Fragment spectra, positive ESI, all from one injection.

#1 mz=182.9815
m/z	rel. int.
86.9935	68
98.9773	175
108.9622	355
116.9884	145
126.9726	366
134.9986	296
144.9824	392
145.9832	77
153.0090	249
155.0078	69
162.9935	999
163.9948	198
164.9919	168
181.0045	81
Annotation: Likely inorganic or metal-containing ion. Retention time: 31 s.

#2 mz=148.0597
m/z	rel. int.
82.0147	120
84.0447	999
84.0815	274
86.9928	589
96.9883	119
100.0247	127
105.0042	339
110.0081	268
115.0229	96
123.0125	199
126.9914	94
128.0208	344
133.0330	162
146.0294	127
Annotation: Ion formula probably C5H10NO4+. This spectrum alone may not be enough to confirm it. Much of the strong signal is not assigned to this ion. Retention time: 40 s.

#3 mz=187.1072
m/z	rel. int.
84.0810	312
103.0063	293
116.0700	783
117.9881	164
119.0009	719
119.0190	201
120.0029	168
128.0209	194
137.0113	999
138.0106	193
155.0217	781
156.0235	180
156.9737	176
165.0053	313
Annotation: Low-mass fragments fit 116.0700 C5H10NO2+, 84.0810 C5H10N+. Possible markers: 84.0810 (lysine or pipecolate immonium). No formula scored well. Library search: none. Retention time: 40 s.

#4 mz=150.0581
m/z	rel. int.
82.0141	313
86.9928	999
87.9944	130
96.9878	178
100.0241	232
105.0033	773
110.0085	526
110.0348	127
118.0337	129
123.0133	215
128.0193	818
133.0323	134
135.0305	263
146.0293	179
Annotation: Precursor loses NH3 to 133.0323. No formula scored well. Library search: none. Retention time: 42 s.

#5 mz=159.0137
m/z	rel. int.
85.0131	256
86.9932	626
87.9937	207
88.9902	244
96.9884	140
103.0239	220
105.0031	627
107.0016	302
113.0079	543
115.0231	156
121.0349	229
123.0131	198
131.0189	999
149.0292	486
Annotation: Precursor loses CO to 131.0189, CO2 to 115.0231, CH2O2 to 113.0079, C2H2O3 to 85.0131. No formula scored well. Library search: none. Retention time: 43 s.

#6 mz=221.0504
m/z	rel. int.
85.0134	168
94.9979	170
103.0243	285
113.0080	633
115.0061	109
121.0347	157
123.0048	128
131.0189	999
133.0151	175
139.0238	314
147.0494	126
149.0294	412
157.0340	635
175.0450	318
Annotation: Precursor loses CH2O2 to 175.0450, CH2O2 + H2O to 157.0340, C2H2O3 to 147.0494. No formula scored well. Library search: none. Retention time: 52 s.

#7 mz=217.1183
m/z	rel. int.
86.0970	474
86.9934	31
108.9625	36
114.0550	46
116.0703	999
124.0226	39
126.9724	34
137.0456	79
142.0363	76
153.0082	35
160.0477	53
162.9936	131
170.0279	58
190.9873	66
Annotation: C9H17N2O4+; most likely C9H16N2O4 as [M+H]+. No structure assigned. Retention time: 55 s.
Assigned peaks: 86.0970: C5H12N+; 114.0550: C5H8NO2+; 116.0703: C5H10NO2+

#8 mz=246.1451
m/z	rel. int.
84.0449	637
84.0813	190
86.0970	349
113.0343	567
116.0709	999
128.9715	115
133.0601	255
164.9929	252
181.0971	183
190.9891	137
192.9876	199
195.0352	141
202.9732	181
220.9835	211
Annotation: Ion formula probably C10H20N3O4+. Retention time: 57 s.
Assigned peaks: 84.0449: C4H6NO+; 84.0813: C5H10N+; 86.0970: C5H12N+; 113.0343: C4H5N2O2+; 116.0709: C5H10NO2+; 133.0601: C4H9N2O3+; 181.0971: C9H13N2O2+ loss of CH7NO2

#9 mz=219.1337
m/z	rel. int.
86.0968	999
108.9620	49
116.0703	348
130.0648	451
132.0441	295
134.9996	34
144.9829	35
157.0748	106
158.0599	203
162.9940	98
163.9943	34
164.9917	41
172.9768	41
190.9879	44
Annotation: C9H19N2O4+; most likely C9H18N2O4 as [M+H]+. No structure assigned. Retention time: 58 s.
Assigned peaks: 86.0968: C5H12N+; 116.0703: C5H10NO2+; 130.0648: C9H8N+ loss of H11NO4

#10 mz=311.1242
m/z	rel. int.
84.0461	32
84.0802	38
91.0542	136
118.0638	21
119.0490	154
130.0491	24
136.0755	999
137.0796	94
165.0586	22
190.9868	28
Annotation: [M+H]+ of C14H18N2O6; a weak lead is tyrosylglutamic acid, NC(Cc1ccc(O)cc1)C(=O)NC(CCC(=O)O)C(=O)O or something close to it. Retention time: 70 s.
Assigned peaks: 91.0542: C7H7+; 119.0490: C8H7O+; 136.0755: C8H10NO+
Chance of each structure for C14H18N2O6 [M+H]+: tyrosylglutamic acid, NC(Cc1ccc(O)cc1)C(=O)NC(CCC(=O)O)C(=O)O, p=68%; other, p=32%

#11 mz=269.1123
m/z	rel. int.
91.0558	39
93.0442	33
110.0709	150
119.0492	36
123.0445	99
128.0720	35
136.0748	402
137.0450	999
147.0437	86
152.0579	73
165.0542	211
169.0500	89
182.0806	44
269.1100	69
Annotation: Low-mass fragments fit 123.0445 C7H7O2+, 110.0709 C5H8N3+. Possible markers: 110.0709 (histidine immonium). No formula scored well. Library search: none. Retention time: 91 s.

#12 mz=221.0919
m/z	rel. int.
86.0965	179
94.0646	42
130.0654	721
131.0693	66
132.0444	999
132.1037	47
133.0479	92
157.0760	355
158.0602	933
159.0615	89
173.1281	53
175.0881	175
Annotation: Tentatively Oxindolylalanine, NC(CC1C(=O)Nc2ccccc21)C(=O)O (C11H12N2O3, [M+H]+). Retention time: 122 s.
Assigned peaks: 94.0646: C6H8N+; 130.0654: C9H8N+ loss of C2H5NO3; 132.0444: C8H6NO+ loss of C3H7NO2; 157.0760: C10H9N2+ loss of CH2O2 + H2O; 158.0602: C10H8NO+ loss of CH5NO2
Chance of each structure for C11H12N2O3 [M+H]+: Oxindolylalanine, NC(CC1C(=O)Nc2ccccc21)C(=O)O, p=55%; O=C(O)C1CC2c3ccccc3NOC2N1, p=6%; O=C(O)C1CC2(O)c3ccccc3NC2N1, p=5%; other, p=34%

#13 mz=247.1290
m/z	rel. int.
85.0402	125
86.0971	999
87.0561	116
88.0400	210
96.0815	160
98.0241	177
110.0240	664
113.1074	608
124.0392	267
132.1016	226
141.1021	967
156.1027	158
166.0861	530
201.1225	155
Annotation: [M+H]+ of C10H18N2O5; a weak lead is aspartylleucine, CC(C)CC(NC(=O)C(N)CC(=O)O)C(=O)O or something close to it. Retention time: 123 s.
Assigned peaks: 85.0402: C3H5N2O+; 86.0971: C5H12N+; 87.0561: C3H7N2O+; 88.0400: C3H6NO2+; 96.0815: C6H10N+; 98.0241: C4H4NO2+; 110.0240: C5H4NO2+; 113.1074: C6H13N2+; 124.0392: C6H6NO2+; 132.1016: C6H14NO2+; 141.1021: C7H13N2O+; 156.1027: C8H14NO2+ loss of C2H5NO3; 166.0861: C9H12NO2+ loss of CH7NO3; 201.1225: C9H17N2O3+ loss of CH2O2
Chance of each structure for C10H18N2O5 [M+H]+: aspartylleucine, CC(C)CC(NC(=O)C(N)CC(=O)O)C(=O)O, p=62%; Asp-Ile, CCC(C)C(NC(=O)C(N)CC(=O)O)C(=O)O, p=8%; other, p=30%

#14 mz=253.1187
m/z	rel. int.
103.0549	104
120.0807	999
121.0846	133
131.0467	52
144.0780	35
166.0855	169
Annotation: [M+H]+ of C12H16N2O4; a weak lead is Ser-phe, NC(CO)C(=O)NC(Cc1ccccc1)C(=O)O or something close to it. Likely class: Carboxylic acids and derivatives. Retention time: 182 s.
Assigned peaks: 103.0549: C8H7+; 120.0807: C8H10N+; 166.0855: C9H12NO2+ loss of C3H5NO2
Chance of each structure for C12H16N2O4 [M+H]+: Ser-phe, NC(CO)C(=O)NC(Cc1ccccc1)C(=O)O, p=68%; other, p=32%

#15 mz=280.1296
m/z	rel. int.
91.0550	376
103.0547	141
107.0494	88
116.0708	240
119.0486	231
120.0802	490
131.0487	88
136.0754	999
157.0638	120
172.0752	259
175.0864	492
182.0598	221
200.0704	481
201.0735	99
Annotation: [M+H]+ of C13H17N3O4; a weak lead is asparaginyl-phenylalanine, NC(=O)CC(N)C(=O)NC(Cc1ccccc1)C(=O)O or something close to it. Likely class: Carboxylic acids and derivatives. Retention time: 189 s.
Assigned peaks: 91.0550: C7H7+; 103.0547: C8H7+; 107.0494: C7H7O+; 116.0708: C5H10NO2+; 119.0486: C8H7O+; 120.0802: C8H10N+; 131.0487: C9H7O+; 136.0754: C8H10NO+; 172.0752: C11H10NO+; 175.0864: C10H11N2O+; 182.0598: C12H8NO+ loss of CH10N2O3; 200.0704: C12H10NO2+ loss of CH8N2O2
Chance of each structure for C13H17N3O4 [M+H]+: asparaginyl-phenylalanine, NC(=O)CC(N)C(=O)NC(Cc1ccccc1)C(=O)O, p=56%; other, p=44%

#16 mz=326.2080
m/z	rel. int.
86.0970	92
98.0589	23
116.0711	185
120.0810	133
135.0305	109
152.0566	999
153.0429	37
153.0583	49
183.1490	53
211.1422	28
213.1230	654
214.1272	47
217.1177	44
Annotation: Ion formula probably C16H28N3O4+. This spectrum alone may not be enough to confirm it. Retention time: 200 s.
Assigned peaks: 86.0970: C5H12N+; 116.0711: C5H10NO2+; 120.0810: C8H10N+; 135.0305: C7H5NO2+•; 183.1490: C10H19N2O+; 213.1230: C10H17N2O3+; 217.1177: C9H17N2O4+
Chance of each structure for C16H27N3O4 [M+H]+: Leu-Pro-Pro, CC(C)CC(N)C(=O)N1CCCC1C(=O)N1CCCC1C(=O)O, p=19%; Ile-Pro-Pro, CCC(C)C(N)C(=O)N1CCCC1C(=O)N1CCCC1C(=O)O, p=15%; other, p=66%

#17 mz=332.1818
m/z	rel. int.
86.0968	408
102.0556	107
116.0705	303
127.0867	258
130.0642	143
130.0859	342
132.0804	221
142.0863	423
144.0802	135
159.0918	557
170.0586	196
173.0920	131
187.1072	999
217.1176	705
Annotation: C14H26N3O6+; most likely C14H25N3O6 as [M+H]+. No structure assigned. Retention time: 202 s.
Assigned peaks: 86.0968: C5H12N+; 102.0556: C4H8NO2+; 116.0705: C5H10NO2+; 127.0867: C6H11N2O+; 130.0642: C9H8N+; 130.0859: C6H12NO2+; 132.0804: C9H10N+; 142.0863: C7H12NO2+; 144.0802: C10H10N+; 159.0918: C10H11N2+; 173.0920: C7H13N2O3+; 187.1072: C8H15N2O3+; 217.1176: C9H17N2O4+

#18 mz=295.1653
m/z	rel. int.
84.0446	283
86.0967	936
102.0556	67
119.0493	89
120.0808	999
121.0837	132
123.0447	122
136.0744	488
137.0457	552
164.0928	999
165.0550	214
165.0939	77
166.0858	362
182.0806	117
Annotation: Composition C15H23N2O4+; not identified further. Retention time: 205 s.
Assigned peaks: 84.0446: C4H6NO+; 86.0967: C5H12N+; 102.0556: C4H8NO2+; 119.0493: C8H7O+; 120.0808: C8H10N+; 123.0447: C7H7O2+; 165.0550: C9H9O3+; 166.0858: C9H12NO2+; 182.0806: C9H12NO3+

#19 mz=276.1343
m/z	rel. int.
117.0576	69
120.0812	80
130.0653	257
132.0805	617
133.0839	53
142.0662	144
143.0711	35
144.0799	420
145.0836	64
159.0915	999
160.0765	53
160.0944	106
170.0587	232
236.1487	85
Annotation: [M+H]+ of C14H17N3O3; a weak lead is tryptophylalanine, CC(NC(=O)C(N)Cc1c[nH]c2ccccc12)C(=O)O or something close to it. Retention time: 206 s.
Assigned peaks: 120.0812: C8H10N+; 130.0653: C9H8N+; 132.0805: C9H10N+; 144.0799: C10H10N+; 159.0915: C10H11N2+; 160.0765: C10H10NO+
Chance of each structure for C14H17N3O3 [M+H]+: tryptophylalanine, CC(NC(=O)C(N)Cc1c[nH]c2ccccc12)C(=O)O, p=68%; other, p=32%

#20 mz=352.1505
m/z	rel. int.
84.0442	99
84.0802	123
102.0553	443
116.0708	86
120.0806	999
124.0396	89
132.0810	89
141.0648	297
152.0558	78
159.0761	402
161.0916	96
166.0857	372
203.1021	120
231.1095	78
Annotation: C16H22N3O6+; most likely C16H21N3O6 as [M+H]+. No structure assigned. Retention time: 211 s.
Assigned peaks: 84.0442: C4H6NO+; 84.0802: C5H10N+; 102.0553: C4H8NO2+; 116.0708: C5H10NO2+; 120.0806: C8H10N+; 124.0396: C6H6NO2+; 132.0810: C9H10N+; 141.0648: C6H9N2O2+; 152.0558: C4H10NO5+; 159.0761: C6H11N2O3+; 161.0916: C6H13N2O3+; 166.0857: C9H12NO2+; 203.1021: C8H15N2O4+
Chance of each structure for C16H21N3O6 [M+H]+: Gly-Glu-Phe, NCC(=O)NC(CCC(=O)O)C(=O)NC(Cc1ccccc1)C(=O)O, p=10%; Glu-Gly-Phe, NC(CCC(=O)O)C(=O)NCC(=O)NC(Cc1ccccc1)C(=O)O, p=4%; other, p=86%

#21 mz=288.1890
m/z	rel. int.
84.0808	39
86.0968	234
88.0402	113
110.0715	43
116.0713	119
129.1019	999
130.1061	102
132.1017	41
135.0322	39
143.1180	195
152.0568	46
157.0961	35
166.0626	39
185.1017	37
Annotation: Low-mass fragments fit 86.0968 C5H12N+. Possible markers: 86.0968 (leucine or isoleucine immonium). No formula scored well. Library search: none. Retention time: 224 s.

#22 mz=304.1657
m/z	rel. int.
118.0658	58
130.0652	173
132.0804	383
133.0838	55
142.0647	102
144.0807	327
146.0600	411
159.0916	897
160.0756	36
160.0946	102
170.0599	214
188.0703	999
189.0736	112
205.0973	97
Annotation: [M+H]+ of C16H21N3O3; a weak lead is Val-trp, CC(C)C(N)C(=O)NC(Cc1c[nH]c2ccccc12)C(=O)O or something close to it. Retention time: 231 s.
Assigned peaks: 118.0658: C8H8N+; 130.0652: C9H8N+; 132.0804: C9H10N+; 142.0647: C10H8N+; 144.0807: C10H10N+; 146.0600: C9H8NO+; 159.0916: C10H11N2+; 170.0599: C11H8NO+; 188.0703: C11H10NO2+; 205.0973: C11H13N2O2+ loss of C5H9NO
Chance of each structure for C16H21N3O3 [M+H]+: Val-trp, CC(C)C(N)C(=O)NC(Cc1c[nH]c2ccccc12)C(=O)O, p=62%; 2-(2-aminopentanoylamino)-3-(1H-indol-3-yl)propanoic acid, CCCC(N)C(=O)NC(Cc1c[nH]c2ccccc12)C(=O)O, p=7%; tryptophylvaline, CC(C)C(NC(=O)C(N)Cc1c[nH]c2ccccc12)C(=O)O, p=4%; other, p=27%

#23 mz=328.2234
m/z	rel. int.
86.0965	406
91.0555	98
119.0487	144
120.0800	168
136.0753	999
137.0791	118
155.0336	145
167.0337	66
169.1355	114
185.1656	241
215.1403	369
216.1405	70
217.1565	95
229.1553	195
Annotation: C16H30N3O4+; most likely C16H29N3O4 as [M+H]+. No structure assigned. Retention time: 232 s.
Assigned peaks: 86.0965: C5H12N+; 119.0487: C8H7O+; 120.0800: C8H10N+; 136.0753: C8H10NO+; 155.0336: C7H7O4+; 167.0337: C8H7O4+; 185.1656: C10H21N2O+; 229.1553: C11H21N2O3+ loss of C5H9NO

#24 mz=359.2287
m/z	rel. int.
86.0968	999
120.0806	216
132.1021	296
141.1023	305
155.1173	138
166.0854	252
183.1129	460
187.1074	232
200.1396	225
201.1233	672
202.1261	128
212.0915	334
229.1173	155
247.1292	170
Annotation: [M+H]+ of C16H30N4O5; a weak lead is Asn-Ile-Leu, CCC(C)C(NC(=O)C(N)CC(N)=O)C(=O)NC(CC(C)C)C(=O)O or something close to it. Likely class: Polypeptides. Retention time: 237 s.
Assigned peaks: 86.0968: C5H12N+; 120.0806: C8H10N+; 132.1021: C6H14NO2+; 141.1023: C7H13N2O+; 155.1173: C8H15N2O+; 166.0854: C9H12NO2+; 183.1129: C9H15N2O2+; 187.1074: C8H15N2O3+; 200.1396: C9H18N3O2+; 201.1233: C9H17N2O3+; 212.0915: C10H14NO4+; 229.1173: C10H17N2O4+; 247.1292: C10H19N2O5+

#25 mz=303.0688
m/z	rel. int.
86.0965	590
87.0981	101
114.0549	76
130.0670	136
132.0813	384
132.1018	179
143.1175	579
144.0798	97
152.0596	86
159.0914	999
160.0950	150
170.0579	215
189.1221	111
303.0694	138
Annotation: Low-mass fragments fit 114.0549 C5H8NO2+, 86.0965 C5H12N+. Possible markers: 86.0965 (leucine or isoleucine immonium). No formula scored well. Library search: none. Retention time: 238 s.

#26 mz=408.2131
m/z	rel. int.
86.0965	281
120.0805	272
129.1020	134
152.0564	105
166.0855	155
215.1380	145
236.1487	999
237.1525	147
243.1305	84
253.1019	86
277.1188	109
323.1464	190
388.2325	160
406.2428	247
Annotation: Ion formula probably C20H30N3O6+. Retention time: 247 s.
Assigned peaks: 86.0965: C5H12N+; 120.0805: C8H10N+; 129.1020: C6H13N2O+; 166.0855: C9H12NO2+; 236.1487: C10H22NO5+; 277.1188: C14H17N2O4+; 323.1464: C15H21N3O5+•
Chance of each structure for C20H29N3O6 [M+H]+: Glu-Ile-Phe, CCC(C)C(NC(=O)C(N)CCC(=O)O)C(=O)NC(Cc1ccccc1)C(=O)O, p=13%; Leu-Glu-Phe, CC(C)CC(N)C(=O)NC(CCC(=O)O)C(=O)NC(Cc1ccccc1)C(=O)O, p=5%; other, p=82%

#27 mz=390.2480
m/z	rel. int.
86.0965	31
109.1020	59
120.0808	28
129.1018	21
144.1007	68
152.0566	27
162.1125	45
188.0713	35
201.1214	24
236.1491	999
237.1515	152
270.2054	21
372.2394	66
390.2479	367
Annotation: Tentative formulas, best first: C19H36NO7+, score 0.90. The first would be C19H35NO7 as [M+H]+. Assuming C19H36NO7+: fragment formulas: 372.2394 C19H34NO6+, 236.1491 C10H22NO5+, 162.1125 C7H16NO3+, 109.1020 C8H13+. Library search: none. Retention time: 254 s.

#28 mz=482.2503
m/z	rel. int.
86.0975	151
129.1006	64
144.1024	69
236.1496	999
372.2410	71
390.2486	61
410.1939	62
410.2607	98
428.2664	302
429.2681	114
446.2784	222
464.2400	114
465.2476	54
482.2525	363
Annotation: Precursor loses H2O to 464.2400. Low-mass fragments fit 144.1024 C7H14NO2+. No formula scored well. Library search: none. Retention time: 258 s.

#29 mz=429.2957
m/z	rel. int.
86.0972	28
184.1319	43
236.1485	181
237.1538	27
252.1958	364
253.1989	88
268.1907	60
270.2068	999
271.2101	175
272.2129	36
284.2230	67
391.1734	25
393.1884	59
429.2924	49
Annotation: Ion formula probably C22H41N2O6+. Retention time: 281 s.
Assigned peaks: 236.1485: C10H22NO5+; 252.1958: C15H26NO2+; 268.1907: C15H26NO3+; 270.2068: C15H28NO3+; 284.2230: C16H30NO3+; 429.2924: C22H41N2O6+ (precursor)

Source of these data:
Listed for the study as a whole: Ulva, Gracilaria, Asparagopsis, Halymenia
Mass spectrometer: maXis
Preparation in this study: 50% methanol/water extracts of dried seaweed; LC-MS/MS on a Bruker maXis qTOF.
Material: seaweed thallus
Extract: 50% methanol/water
Data set: Macroalgae samples from Kona, HI
